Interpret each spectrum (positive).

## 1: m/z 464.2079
(86.0984,5)
(95.0861,3)
(120.0799,7)
(130.0487,8)
(139.1115,30) <C9H15O+>
(162.0216,7)
(177.0320,3)
(179.0500,29)
(233.0581,6)
(289.0046,4)
(291.0671,4)
(306.0789,4)
(308.0413,4)
(308.0908,100) <C10H18N3O6S+>
(309.0638,3)
(309.0907,13)
(326.9960,3)
(374.0935,3)
(411.9124,3)
(417.1948,4)
(446.1912,23)
(461.6526,4)
(462.2386,3)
Call: Likely 4-hydroxynonenal glutathione, CCCCCC(O)C(CC=O)SCC(NC(=O)CCC(N)C(=O)O)C(=O)NCC(=O)O or a close isomer (C19H33N3O8S, [M+H]+). Class: Carboxylic acids and derivatives. Observed at 4.1 min.
Ranked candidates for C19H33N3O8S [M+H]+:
30% GSHNA, CCCCCC1OC(O)CC1SCC(NC(=O)CCC(N)C(=O)O)C(=O)NCC(=O)O
24% 4-hydroxynonenal glutathione, CCCCCC(O)C(CC=O)SCC(NC(=O)CCC(N)C(=O)O)C(=O)NCC(=O)O
46% other

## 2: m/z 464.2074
(76.0206,14)
(120.0847,13) <C5H14NS+>
(125.0709,13) <C6H9N2O+>
(125.9894,13) <C4H2N2OS+•>
(127.0769,15)
(129.1019,15) <C6H13N2O+>
(130.0616,26) <C4H8N3O2+>
(139.1126,56) <C9H15O+>
(162.0231,13) <C5H8NO3S+>
(179.0501,60)
(213.0956,31) <C11H17O2S+>
(215.1337,13)
(216.0103,14) <C8H8O5S+•>
(219.0921,14) <C15H11N2+>
(248.1265,13)
(249.9686,18)
(254.0119,14) <C10H8NO5S+>
(265.9806,14)
(275.0184,13)
(286.1305,16) <C13H20NO6+>
(308.0917,100) <C10H18N3O6S+>
(319.0116,14)
(335.0934,14) <C12H19N2O7S+>
(339.2496,18)
(359.0847,16)
(394.1776,19)
(398.8941,14)
(399.1800,15)
(405.2641,13)
(421.1193,13)
(446.1946,34) <C19H32N3O7S+ (H2O lost)>
(452.6645,16)
(454.2089,16)
(458.2282,13)
(462.1774,16)
(462.2462,30)
Call: [M+H]+ of C19H33N3O8S; a weak lead is 4-hydroxynonenal glutathione, CCCCCC(O)C(CC=O)SCC(NC(=O)CCC(N)C(=O)O)C(=O)NCC(=O)O or something close to it. A better scan would help confirm this. Observed at 4.1 min.
Ranked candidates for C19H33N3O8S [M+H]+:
32% 4-hydroxynonenal glutathione, CCCCCC(O)C(CC=O)SCC(NC(=O)CCC(N)C(=O)O)C(=O)NCC(=O)O
13% GSHNA, CCCCCC1OC(O)CC1SCC(NC(=O)CCC(N)C(=O)O)C(=O)NCC(=O)O
55% other

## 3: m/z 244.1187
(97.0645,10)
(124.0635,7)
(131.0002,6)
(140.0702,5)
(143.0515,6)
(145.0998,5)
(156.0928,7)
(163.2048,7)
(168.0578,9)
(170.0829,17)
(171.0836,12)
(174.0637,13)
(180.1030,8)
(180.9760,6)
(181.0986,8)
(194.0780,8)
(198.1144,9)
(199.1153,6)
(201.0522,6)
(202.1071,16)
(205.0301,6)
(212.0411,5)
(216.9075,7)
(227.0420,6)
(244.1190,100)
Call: Ion formula probably C11H18NO5+. This ion alone may not settle the call. Observed at 4.1 min.

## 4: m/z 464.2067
(81.0697,9) <C6H9+>
(93.0676,7)
(104.0542,11)
(104.1057,7)
(116.0167,17) <C4H6NOS+>
(119.0476,8)
(139.1113,37) <C9H15O+>
(142.0318,14) <C6H8NOS+>
(161.0422,7) <C10H9S+>
(162.0221,40) <C5H8NO3S+>
(171.0383,7)
(179.0499,33)
(196.1192,8) <C7H18NO5+>
(203.0723,8)
(215.1143,7)
(233.0597,10)
(239.0395,7)
(245.0652,9)
(248.1202,10)
(255.0028,7)
(270.9561,9)
(302.1200,8)
(308.0943,100)
(309.0906,8)
(323.0987,8)
(334.1490,8)
(336.2012,7) <C15H30NO7+>
(345.1929,9) <C17H29O7+>
(356.9935,7)
(398.2842,7)
(413.2333,7)
(418.5041,8)
(424.1090,10)
(429.1440,7)
(440.4365,10)
(446.2018,15)
Call: [M+H]+ of C19H33N3O8S; a weak lead is 4-hydroxynonenal glutathione, CCCCCC(O)C(CC=O)SCC(NC(=O)CCC(N)C(=O)O)C(=O)NCC(=O)O or something close to it. Class: Carboxylic acids and derivatives. Observed at 4.1 min.
Ranked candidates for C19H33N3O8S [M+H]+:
30% GSHNA, CCCCCC1OC(O)CC1SCC(NC(=O)CCC(N)C(=O)O)C(=O)NCC(=O)O
28% 4-hydroxynonenal glutathione, CCCCCC(O)C(CC=O)SCC(NC(=O)CCC(N)C(=O)O)C(=O)NCC(=O)O
5% CCCCCC(O)CC=C(O)NC(CCC(=O)NC(CS)C(=O)NCC(=O)O)C(=O)O
3% CCCCCC(O)C(CC=O)NC(CCC(=O)NC(CS)C(=O)NCC(=O)O)C(=O)O
34% other

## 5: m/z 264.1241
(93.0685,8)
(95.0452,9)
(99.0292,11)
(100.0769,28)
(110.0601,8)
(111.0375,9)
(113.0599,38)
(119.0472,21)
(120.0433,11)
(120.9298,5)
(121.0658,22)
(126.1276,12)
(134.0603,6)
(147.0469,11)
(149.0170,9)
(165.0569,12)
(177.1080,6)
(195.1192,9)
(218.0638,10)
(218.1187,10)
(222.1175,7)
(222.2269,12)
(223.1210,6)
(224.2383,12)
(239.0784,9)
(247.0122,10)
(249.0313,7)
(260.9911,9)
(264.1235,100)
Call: C14H18NO4+; most likely C14H17NO4 as [M+H]+. No structure assigned. Observed at 4.4 min.

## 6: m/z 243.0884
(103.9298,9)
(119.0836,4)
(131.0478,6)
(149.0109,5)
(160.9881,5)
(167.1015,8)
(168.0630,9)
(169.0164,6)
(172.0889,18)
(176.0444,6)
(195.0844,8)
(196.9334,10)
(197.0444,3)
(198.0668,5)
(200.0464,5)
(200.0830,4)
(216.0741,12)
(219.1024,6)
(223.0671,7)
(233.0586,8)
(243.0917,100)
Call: Losses from the precursor: HNCO to 200.0830, CH3NO to 198.0668, CH4S to 195.0844. Observed at 4.4 min.

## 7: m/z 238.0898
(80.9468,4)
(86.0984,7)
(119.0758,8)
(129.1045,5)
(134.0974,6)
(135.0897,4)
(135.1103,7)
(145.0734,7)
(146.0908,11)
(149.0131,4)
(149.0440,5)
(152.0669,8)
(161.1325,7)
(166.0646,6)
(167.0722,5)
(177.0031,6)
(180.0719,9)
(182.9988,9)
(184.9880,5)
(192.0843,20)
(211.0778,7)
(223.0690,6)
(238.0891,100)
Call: Losses from the precursor: CH2O2 to 192.0843. Low-mass fragments fit 134.0974 C9H12N+. Observed at 4.4 min.

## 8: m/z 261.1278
(81.0694,1) <C6H9+>
(83.0851,1) <C6H11+>
(84.0454,1)
(87.0281,1)
(88.0249,1)
(100.1108,5)
(107.0846,1)
(112.0392,2) <C5H6NO2+>
(112.1113,1)
(115.0584,1)
(116.0195,1)
(116.0525,1)
(118.0537,1)
(124.1124,1)
(130.0495,2) <C5H8NO3+>
(141.0729,2) <C8H13S+>
(142.0775,1)
(148.0417,2)
(149.0113,1)
(158.1010,22) <C8H16NS+>
(159.1083,2)
(162.0235,1) <C5H8NO3S+ (C6H13N lost)>
(167.9750,1)
(170.0979,1)
(205.0034,1)
(216.1037,1)
(223.0538,1)
(224.0485,1)
(235.0294,1)
(239.0445,1)
(244.1007,14) <C11H18NO3S+ (NH3 lost)>
(245.1033,1)
(246.0970,1)
(261.1275,100) <C11H21N2O3S+ precursor>
Call: [M+H]+ of C11H20N2O3S; a weak lead is 2-[(2-pentyl-1,3-thiazolidine-4-carbonyl)amino]acetic acid, CCCCCC1NC(C(=O)NCC(=O)O)CS1 or something close to it. Observed at 4.4 min.
Ranked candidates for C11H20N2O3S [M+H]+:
45% 2-[(2-pentyl-1,3-thiazolidine-4-carbonyl)amino]acetic acid, CCCCCC1NC(C(=O)NCC(=O)O)CS1
55% other

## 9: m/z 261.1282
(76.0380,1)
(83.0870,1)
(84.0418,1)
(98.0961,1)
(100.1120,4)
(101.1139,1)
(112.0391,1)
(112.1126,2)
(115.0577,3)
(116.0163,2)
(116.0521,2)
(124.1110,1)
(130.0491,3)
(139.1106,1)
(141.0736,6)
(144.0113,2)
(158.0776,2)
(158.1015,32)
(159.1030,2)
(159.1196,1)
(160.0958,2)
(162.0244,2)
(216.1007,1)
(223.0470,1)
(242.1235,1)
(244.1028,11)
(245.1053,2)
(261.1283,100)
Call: Ion formula probably C11H21N2O3S+. Observed at 4.5 min.

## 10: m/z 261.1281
(81.0684,2)
(83.0856,2) <C6H11+>
(84.0448,1)
(100.1134,3)
(112.0405,3) <C5H6NO2+>
(115.0595,1)
(116.0542,2) <C5H10NS+>
(130.0517,2)
(132.0105,1)
(141.0728,2) <C8H13S+>
(144.0114,1) <C5H6NO2S+>
(149.0127,1)
(158.1004,25) <C8H16NS+>
(159.1040,3)
(160.0974,2) <C7H14NO3+>
(162.0249,2)
(163.0263,1)
(223.0518,2)
(242.1234,1)
(244.1004,10) <C11H18NO3S+ (NH3 lost)>
(245.1021,1)
(261.1274,100) <C11H21N2O3S+ precursor>
Call: [M+H]+ of C11H20N2O3S; a weak lead is 2-[(2-pentyl-1,3-thiazolidine-4-carbonyl)amino]acetic acid, CCCCCC1NC(C(=O)NCC(=O)O)CS1 or something close to it. Observed at 4.5 min.
Ranked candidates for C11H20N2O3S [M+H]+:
46% 2-[(2-pentyl-1,3-thiazolidine-4-carbonyl)amino]acetic acid, CCCCCC1NC(C(=O)NCC(=O)O)CS1
54% other

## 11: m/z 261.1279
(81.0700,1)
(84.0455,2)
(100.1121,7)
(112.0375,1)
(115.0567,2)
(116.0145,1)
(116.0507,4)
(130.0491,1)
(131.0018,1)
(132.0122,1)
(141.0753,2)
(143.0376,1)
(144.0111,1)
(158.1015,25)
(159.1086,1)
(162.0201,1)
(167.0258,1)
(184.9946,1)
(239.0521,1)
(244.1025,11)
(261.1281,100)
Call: Ion formula probably C11H21N2O3S+. Observed at 4.5 min.

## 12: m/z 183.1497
(90.0173,3)
(97.9704,3)
(115.9816,4)
(121.0332,7)
(132.0235,3)
(145.8457,5)
(147.0303,4)
(156.1381,100) <C9H18NO+ (HCN lost)>
(157.1399,5)
(159.9706,22)
(183.1502,76) <C10H19N2O+ precursor>
Call: C10H19N2O+; most likely C10H18N2O as [M+H]+. No structure assigned. A better scan would help confirm this. Observed at 4.6 min.

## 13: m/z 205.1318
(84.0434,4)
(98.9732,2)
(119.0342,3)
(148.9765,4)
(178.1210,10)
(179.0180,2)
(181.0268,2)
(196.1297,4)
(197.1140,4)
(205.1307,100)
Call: Composition C10H18N2NaO+; not identified further. This ion alone may not settle the call. Observed at 4.6 min.

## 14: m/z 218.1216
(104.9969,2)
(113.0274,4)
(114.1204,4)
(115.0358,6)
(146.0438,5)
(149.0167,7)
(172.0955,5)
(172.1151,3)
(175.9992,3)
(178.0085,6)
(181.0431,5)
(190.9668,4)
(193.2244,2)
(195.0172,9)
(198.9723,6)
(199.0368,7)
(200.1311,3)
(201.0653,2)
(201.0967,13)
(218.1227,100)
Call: Ion formula probably C10H20NO2S+. A better scan would help confirm this. Observed at 4.7 min.

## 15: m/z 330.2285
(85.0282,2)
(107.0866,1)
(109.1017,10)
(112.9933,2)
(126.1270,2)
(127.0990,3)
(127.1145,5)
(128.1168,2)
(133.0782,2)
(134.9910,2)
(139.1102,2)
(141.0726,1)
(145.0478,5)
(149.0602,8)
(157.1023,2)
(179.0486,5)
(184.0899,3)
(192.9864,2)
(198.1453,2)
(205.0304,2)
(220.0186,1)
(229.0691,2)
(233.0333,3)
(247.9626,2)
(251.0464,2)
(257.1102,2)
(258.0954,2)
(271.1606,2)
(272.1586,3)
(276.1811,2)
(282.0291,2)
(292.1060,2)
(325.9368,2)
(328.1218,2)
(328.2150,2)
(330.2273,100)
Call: Ion formula probably C17H32NO5+. A better scan would help confirm this. Observed at 4.7 min.

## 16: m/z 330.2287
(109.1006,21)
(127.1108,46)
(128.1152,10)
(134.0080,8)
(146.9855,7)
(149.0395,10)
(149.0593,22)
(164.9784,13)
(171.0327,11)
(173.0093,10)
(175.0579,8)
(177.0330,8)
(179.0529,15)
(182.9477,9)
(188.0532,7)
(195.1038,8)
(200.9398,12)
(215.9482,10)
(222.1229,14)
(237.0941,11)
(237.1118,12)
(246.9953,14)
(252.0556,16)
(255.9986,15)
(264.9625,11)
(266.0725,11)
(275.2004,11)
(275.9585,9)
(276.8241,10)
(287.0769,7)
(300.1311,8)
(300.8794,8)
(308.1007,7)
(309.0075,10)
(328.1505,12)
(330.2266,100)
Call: Ion formula probably C17H32NO5+. A better scan would help confirm this. Observed at 4.8 min.

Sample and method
Organism or sample type: Mus musculus
Mass spectrometer: Bruker impact HD (Q-TOF)
Study design: Metabolomics of maternal and fetal tissues and biofluids in a mouse maternal immune stimulation (MIA) model at embryonic day 17.5. Dams were injected with saline or poly(I:C), and many organs were sampled to study the fetomaternal metabolome and the microbiome's role.
Preparation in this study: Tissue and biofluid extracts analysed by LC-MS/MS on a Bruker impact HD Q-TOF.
Material: fetal liver
Treatment: poly(I:C) (maternal immune stimulation)
Time: embryonic day 17.5
Study: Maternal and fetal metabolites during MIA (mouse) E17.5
